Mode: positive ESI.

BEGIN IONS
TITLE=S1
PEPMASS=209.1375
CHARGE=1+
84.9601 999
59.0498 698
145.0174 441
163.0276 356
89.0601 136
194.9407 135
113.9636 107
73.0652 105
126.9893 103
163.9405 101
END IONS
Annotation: Ion formula C9H21O5+; adduct and structure open. Some main peaks are unassigned, so the spectrum may be mixed. Observed at 885 s.

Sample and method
Listed for the study as a whole: Bacteria, Fungi
MS platform: Q Exactive Plus
Material: building material coupon swab
Setting: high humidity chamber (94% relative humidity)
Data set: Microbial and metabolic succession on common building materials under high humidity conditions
Keywords: metabolomics, built environment
Accession: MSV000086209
